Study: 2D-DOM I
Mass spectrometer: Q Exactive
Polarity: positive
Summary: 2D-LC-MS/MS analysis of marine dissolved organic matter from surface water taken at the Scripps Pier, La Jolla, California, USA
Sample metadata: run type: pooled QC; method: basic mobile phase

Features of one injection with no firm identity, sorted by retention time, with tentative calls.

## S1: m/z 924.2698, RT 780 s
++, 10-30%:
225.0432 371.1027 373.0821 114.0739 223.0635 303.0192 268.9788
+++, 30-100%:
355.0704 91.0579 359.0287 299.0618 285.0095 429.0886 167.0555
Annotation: Likely siloxane background ion. Confidence 0.95.

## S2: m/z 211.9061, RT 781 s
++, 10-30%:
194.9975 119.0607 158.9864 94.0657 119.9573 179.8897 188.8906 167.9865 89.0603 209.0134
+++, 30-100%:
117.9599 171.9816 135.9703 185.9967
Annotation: No confident match or formula.

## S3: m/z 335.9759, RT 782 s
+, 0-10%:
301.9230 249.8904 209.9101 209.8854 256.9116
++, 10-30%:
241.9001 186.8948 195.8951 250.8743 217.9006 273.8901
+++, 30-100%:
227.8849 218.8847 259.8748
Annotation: Likely inorganic or metal-containing ion. Confidence 0.80.

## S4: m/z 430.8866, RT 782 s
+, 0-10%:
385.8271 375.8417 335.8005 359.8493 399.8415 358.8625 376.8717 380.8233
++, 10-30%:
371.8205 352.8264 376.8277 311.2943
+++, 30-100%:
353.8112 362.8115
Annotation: Likely inorganic or metal-containing ion. Confidence 0.80.

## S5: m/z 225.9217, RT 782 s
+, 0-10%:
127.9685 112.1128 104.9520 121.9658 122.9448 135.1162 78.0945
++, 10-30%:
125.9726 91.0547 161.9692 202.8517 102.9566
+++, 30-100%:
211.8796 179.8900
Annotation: Likely inorganic or metal-containing ion. Confidence 0.65.

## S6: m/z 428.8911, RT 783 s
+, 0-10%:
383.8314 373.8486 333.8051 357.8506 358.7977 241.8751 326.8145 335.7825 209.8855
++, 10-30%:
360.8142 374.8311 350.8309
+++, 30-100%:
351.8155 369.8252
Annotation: Likely inorganic or metal-containing ion. Confidence 0.80.

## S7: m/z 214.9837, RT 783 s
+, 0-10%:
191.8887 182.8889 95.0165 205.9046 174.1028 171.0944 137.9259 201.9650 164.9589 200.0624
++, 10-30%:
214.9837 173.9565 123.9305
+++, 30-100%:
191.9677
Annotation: Likely inorganic or metal-containing ion. Confidence 0.65.

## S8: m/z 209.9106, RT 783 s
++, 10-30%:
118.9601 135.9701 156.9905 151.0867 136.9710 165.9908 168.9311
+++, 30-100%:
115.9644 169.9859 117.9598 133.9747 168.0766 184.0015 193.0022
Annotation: Not annotated.

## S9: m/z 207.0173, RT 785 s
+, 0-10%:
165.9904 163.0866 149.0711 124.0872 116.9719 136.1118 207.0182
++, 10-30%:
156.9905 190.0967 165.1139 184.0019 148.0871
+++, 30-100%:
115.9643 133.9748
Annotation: Likely inorganic or metal-containing ion. A better scan would help confirm this. Confidence 0.78.

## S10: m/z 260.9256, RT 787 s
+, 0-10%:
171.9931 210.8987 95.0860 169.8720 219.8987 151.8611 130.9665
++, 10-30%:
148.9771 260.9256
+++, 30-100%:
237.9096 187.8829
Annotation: Likely inorganic or metal-containing ion. Confidence 0.80.

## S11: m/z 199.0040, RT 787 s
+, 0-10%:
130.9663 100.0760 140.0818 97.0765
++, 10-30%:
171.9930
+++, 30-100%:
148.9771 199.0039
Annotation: Likely inorganic or metal-containing ion. Confidence 0.80.

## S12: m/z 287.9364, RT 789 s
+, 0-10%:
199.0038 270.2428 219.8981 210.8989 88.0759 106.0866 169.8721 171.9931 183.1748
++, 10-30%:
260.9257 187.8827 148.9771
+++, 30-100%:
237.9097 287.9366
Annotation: Likely inorganic or metal-containing ion. Confidence 0.80.

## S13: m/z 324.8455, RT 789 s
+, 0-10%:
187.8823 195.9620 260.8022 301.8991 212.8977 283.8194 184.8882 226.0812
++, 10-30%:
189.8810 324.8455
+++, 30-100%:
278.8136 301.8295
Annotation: Likely inorganic or metal-containing ion. Confidence 0.80.

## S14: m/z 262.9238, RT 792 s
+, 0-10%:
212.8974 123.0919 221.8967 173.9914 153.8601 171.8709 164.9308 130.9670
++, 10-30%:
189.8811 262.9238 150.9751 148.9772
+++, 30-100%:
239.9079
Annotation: Likely inorganic or metal-containing ion. Confidence 0.80.
